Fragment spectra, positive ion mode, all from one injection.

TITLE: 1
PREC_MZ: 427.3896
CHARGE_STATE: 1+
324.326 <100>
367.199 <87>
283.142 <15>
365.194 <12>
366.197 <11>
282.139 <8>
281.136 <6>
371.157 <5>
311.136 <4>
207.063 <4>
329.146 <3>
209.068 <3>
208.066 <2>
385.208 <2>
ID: Ion formula C25H51N2O3+; adduct and structure open. tR 10.8 min.

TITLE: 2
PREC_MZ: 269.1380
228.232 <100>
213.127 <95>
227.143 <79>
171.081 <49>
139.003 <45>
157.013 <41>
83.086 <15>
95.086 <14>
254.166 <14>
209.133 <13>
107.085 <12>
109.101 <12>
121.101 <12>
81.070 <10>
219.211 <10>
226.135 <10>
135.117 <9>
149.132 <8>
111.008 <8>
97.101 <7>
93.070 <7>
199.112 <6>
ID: Ion formula C14H21O5+; adduct and structure open. A better scan would help confirm this. tR 10.8 min.

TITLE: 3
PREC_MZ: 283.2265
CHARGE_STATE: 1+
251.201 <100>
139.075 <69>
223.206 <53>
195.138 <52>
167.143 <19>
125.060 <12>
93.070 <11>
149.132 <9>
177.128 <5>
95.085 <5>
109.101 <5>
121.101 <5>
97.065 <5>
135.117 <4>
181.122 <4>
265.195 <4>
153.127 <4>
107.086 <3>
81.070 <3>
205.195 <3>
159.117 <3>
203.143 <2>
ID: Likely formula C17H30O3 ([M+H]+, ion C17H31O3+). tR 10.8 min.
Peak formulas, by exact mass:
  251.201 C16H27O2+ (CH4O lost)
  223.206 C15H27O+ (C2H4O2 lost)
  195.138 C12H19O2+ (C5H12O lost)
  181.122 C11H17O2+
  167.143 C11H19O+
  149.132 C11H17+
  139.075 C8H11O2+
  135.117 C10H15+
  125.060 C7H9O2+
  121.101 C9H13+
  109.101 C8H13+
  97.065 C6H9O+
  95.085 C7H11+
  93.070 C7H9+

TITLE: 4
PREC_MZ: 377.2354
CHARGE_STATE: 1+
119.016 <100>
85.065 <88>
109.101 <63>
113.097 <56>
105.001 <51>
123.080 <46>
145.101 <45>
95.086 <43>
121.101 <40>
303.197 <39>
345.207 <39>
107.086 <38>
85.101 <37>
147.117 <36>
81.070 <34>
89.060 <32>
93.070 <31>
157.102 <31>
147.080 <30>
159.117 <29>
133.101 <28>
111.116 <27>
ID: Likely formula C19H36O5S ([M+H]+, ion C19H37O5S+). Likely class: Carboxylic acids and derivatives. A better scan would help confirm this. tR 10.9 min.
Peak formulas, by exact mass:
  159.117 C12H15+
  157.102 C12H13+
  147.117 C11H15+
  147.080 C10H11O+
  145.101 C11H13+
  133.101 C10H13+
  123.080 C8H11O+
  121.101 C9H13+
  119.016 C4H7O2S+
  113.097 C7H13O+
  111.116 C8H15+
  109.101 C8H13+
  107.086 C8H11+
  105.001 C3H5O2S+
  95.086 C7H11+
  93.070 C7H9+
  85.101 C6H13+
  85.065 C5H9O+
  81.070 C6H9+

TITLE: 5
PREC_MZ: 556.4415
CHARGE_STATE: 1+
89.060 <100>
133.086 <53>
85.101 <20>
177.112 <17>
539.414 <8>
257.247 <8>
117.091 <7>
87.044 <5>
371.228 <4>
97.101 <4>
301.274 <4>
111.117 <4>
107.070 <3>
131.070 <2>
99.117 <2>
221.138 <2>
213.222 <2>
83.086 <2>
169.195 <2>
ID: [M+NH4]+ of C28H58O9; a weak lead is Octaethylene glycol monododecyl ether, CCCCCCCCCCCCOCCOCCOCCOCCOCCOCCOCCOCCO or something close to it. Likely class: Organooxygen compounds. tR 10.9 min.
Chance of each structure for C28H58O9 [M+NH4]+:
  Octaethylene glycol monododecyl ether, CCCCCCCCCCCCOCCOCCOCCOCCOCCOCCOCCOCCO, p=58%
  not listed, p=42%
Peak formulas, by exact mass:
  539.414 C28H59O9+ (NH3 lost)
  371.228 C16H35O9+
  257.247 C16H33O2+
  177.112 C8H17O4+
  133.086 C6H13O3+
  117.091 C6H13O2+
  97.101 C7H13+
  89.060 C4H9O2+
  87.044 C4H7O2+
  85.101 C6H13+

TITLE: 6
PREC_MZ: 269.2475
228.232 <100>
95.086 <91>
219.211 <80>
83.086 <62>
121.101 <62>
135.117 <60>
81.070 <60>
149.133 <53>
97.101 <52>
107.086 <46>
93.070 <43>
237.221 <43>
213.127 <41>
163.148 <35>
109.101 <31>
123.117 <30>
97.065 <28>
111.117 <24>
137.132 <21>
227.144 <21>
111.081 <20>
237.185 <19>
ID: Ion formula C17H33O2+; adduct and structure open. tR 10.9 min.
Peak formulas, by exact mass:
  237.221 C16H29O+ (CH4O lost)
  219.211 C16H27+ (CH6O2 lost)
  137.132 C10H17+
  135.117 C10H15+
  123.117 C9H15+
  121.101 C9H13+
  111.117 C8H15+
  111.081 C7H11O+
  109.101 C8H13+
  107.086 C8H11+
  97.101 C7H13+
  97.065 C6H9O+
  95.086 C7H11+
  93.070 C7H9+
  83.086 C6H11+
  81.070 C6H9+

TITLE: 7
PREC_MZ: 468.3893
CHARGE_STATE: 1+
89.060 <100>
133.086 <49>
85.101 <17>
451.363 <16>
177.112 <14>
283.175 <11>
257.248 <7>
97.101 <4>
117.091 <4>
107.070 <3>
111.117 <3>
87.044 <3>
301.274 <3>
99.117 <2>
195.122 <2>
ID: Likely formula C24H50O7 ([M+NH4]+, ion C24H54NO7+). Likely class: Organooxygen compounds. tR 10.9 min.
Chance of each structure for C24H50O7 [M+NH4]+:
  Hexaethylene glycol monododecyl ether, CCCCCCCCCCCCOCCOCCOCCOCCOCCOCCO, p=38%
  CCCCCCCCCCC(C)OCCOCCOCCOCCOCCOCCO (in silico), p=5%
  not listed, p=57%
Peak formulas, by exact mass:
  451.363 C24H51O7+ (NH3 lost)
  283.175 C12H27O7+
  257.248 C16H33O2+
  97.101 C7H13+
  85.101 C6H13+

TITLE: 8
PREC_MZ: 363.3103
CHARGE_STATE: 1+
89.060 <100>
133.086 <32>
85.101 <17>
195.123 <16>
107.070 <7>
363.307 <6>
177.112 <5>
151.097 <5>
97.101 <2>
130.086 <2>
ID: [M+H]+ of C20H42O5; a weak lead is 3,6,9,12-Tetraoxatetracosan-1-ol, CCCCCCCCCCCCOCCOCCOCCOCCO or something close to it. Likely class: Organooxygen compounds. tR 10.9 min.
Chance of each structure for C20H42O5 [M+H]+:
  3,6,9,12-Tetraoxatetracosan-1-ol, CCCCCCCCCCCCOCCOCCOCCOCCO, p=30%
  2-[2-[2-[2-(3-methylundecoxy)ethoxy]ethoxy]ethoxy]ethanol, CCCCCCCCC(C)CCOCCOCCOCCOCCO, p=3%
  not listed, p=67%
Peak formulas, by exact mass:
  363.307 C20H43O5+ precursor
  195.123 C8H19O5+
  151.097 C6H15O4+
  107.070 C4H11O3+
  85.101 C6H13+

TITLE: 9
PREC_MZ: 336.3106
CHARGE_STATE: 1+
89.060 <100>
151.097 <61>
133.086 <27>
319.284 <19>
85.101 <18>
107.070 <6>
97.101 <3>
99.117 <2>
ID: Likely Triethylene Glycol Monododecyl Ether, CCCCCCCCCCCCOCCOCCOCCO or a close isomer (C18H38O4, [M+NH4]+). Likely class: Organooxygen compounds. tR 10.9 min.
Chance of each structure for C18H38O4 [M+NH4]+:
  Triethylene Glycol Monododecyl Ether, CCCCCCCCCCCCOCCOCCOCCO, p=72%
  2-[2-[2-(10-methylundecoxy)ethoxy]ethoxy]ethanol, CC(C)CCCCCCCCCOCCOCCOCCO, p=6%
  2-[2-[2-(3-methylundecoxy)ethoxy]ethoxy]ethanol, CCCCCCCCC(C)CCOCCOCCOCCO, p=5%
  2-[2-[2-(9-methylundecoxy)ethoxy]ethoxy]ethanol, CCC(C)CCCCCCCCOCCOCCOCCO, p=4%
  2-[2-[2-(5-methylundecoxy)ethoxy]ethoxy]ethanol, CCCCCCC(C)CCCCOCCOCCOCCO, p=3%
  not listed, p=10%
Peak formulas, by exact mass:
  319.284 C18H39O4+ (NH3 lost)
  151.097 C6H15O4+
  107.070 C4H11O3+
  85.101 C6H13+

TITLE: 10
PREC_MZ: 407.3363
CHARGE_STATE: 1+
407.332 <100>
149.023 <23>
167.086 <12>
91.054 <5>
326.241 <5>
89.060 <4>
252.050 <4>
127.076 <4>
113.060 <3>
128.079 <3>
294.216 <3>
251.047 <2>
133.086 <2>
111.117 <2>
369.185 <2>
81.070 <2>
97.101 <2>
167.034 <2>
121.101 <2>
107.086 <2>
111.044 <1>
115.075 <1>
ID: By mass alone: 133.086 C6H13O3+, 127.076 C7H11O2+, 121.101 C9H13+, 113.060 C6H9O2+, 111.117 C8H15+, 111.044 C6H7O2+, 107.086 C8H11+, 97.101 C7H13+, 91.054 C7H7+, 89.060 C4H9O2+, 81.070 C6H9+. Commonly read as 91.054 (benzyl or tropylium), 89.060 (polyethylene glycol unit), though other structures fit. No confident formula. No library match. tR 10.9 min.

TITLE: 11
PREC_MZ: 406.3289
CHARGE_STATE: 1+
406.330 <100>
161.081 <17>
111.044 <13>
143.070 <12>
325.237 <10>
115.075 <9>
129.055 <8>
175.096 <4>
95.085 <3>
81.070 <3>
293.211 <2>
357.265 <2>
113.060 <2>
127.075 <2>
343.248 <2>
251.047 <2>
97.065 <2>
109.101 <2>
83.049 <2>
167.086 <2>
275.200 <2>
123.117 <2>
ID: Likely formula C23H45NO3 ([M+Na]+, ion C23H45NNaO3+). This ion alone may not settle the call. tR 11.0 min.
Peak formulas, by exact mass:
  406.330 C23H45NNaO3+ precursor
  143.070 C7H11O3+
  129.055 C6H9O3+
  127.075 C7H11O2+
  123.117 C9H15+
  115.075 C6H11O2+
  113.060 C6H9O2+
  111.044 C6H7O2+
  109.101 C8H13+
  97.065 C6H9O+
  95.085 C7H11+
  83.049 C5H7O+
  81.070 C6H9+

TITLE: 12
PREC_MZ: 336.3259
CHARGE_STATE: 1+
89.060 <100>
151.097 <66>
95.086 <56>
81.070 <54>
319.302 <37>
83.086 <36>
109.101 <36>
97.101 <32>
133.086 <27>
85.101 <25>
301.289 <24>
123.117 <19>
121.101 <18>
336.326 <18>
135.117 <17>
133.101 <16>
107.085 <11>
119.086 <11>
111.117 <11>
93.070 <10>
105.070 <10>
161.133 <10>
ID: Ion formula probably C22H42NO+. tR 11.0 min.
Peak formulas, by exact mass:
  336.326 C22H42NO+ precursor
  301.289 C22H37+ (H2O + NH3 lost)
  161.133 C12H17+
  135.117 C10H15+
  133.101 C10H13+
  123.117 C9H15+
  121.101 C9H13+
  119.086 C9H11+
  111.117 C8H15+
  109.101 C8H13+
  107.085 C8H11+
  105.070 C8H9+
  97.101 C7H13+
  95.086 C7H11+
  93.070 C7H9+
  85.101 C6H13+
  83.086 C6H11+
  81.070 C6H9+

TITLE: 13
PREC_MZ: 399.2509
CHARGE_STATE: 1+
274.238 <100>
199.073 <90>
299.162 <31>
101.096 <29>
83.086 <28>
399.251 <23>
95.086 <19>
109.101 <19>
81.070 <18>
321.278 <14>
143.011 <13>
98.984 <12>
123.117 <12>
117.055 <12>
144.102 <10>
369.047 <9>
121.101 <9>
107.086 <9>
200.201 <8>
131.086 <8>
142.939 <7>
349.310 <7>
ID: Ion formula C18H40O7P+; adduct and structure open. tR 11.0 min.
Peak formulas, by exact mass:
  399.251 C18H40O7P+ precursor
  299.162 C12H28O6P+
  199.073 C6H16O5P+
  143.011 C2H8O5P+
  131.086 C10H11+
  123.117 C9H15+
  121.101 C9H13+
  117.055 C5H9O3+
  109.101 C8H13+
  107.086 C8H11+
  101.096 C6H13O+
  98.984 H4O4P+
  95.086 C7H11+
  83.086 C6H11+
  81.070 C6H9+

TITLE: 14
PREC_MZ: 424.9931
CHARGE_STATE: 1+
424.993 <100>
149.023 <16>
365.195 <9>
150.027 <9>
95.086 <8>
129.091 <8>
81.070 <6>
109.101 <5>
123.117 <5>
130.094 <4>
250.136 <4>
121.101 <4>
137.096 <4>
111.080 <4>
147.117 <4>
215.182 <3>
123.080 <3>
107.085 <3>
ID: By mass alone: 147.117 C11H15+, 137.096 C9H13O+, 129.091 C7H13O2+, 123.117 C9H15+, 121.101 C9H13+, 111.080 C7H11O+, 109.101 C8H13+, 107.085 C8H11+, 95.086 C7H11+, 81.070 C6H9+. No confident formula. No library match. tR 11.0 min.

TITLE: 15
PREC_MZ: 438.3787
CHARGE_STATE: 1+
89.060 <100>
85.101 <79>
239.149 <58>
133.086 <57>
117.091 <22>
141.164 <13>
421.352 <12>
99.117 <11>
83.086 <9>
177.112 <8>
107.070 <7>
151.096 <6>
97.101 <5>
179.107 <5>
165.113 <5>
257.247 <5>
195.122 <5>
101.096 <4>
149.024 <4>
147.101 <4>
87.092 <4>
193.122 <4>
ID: [M+NH4]+ of C23H48O6; a weak lead is 2-[2-[2-[2-(2-tridecoxyethoxy)ethoxy]ethoxy]ethoxy]ethanol, CCCCCCCCCCCCCOCCOCCOCCOCCOCCO or something close to it. Likely class: Organooxygen compounds. tR 11.1 min.
Chance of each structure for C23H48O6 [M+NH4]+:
  2-[2-[2-[2-(2-tridecoxyethoxy)ethoxy]ethoxy]ethoxy]ethanol, CCCCCCCCCCCCCOCCOCCOCCOCCOCCO, p=29%
  not listed, p=71%
Peak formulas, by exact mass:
  421.352 C23H49O6+ (NH3 lost)
  239.149 C10H23O6+
  195.122 C8H19O5+
  179.107 C11H15O2+
  165.113 C7H17O4+
  151.096 C6H15O4+
  147.101 C7H15O3+
  141.164 C10H21+
  117.091 C6H13O2+
  107.070 C4H11O3+
  101.096 C6H13O+
  99.117 C7H15+
  97.101 C7H13+
  85.101 C6H13+
  83.086 C6H11+

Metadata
Source given for the study: environmental samples
Acquired on: Q Exactive
Material: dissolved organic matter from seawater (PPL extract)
Extract: solid phase extraction (PPL), methanol
Method: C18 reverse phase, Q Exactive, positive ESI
Dataset: Lab ETNP 2017 and 2018
Repository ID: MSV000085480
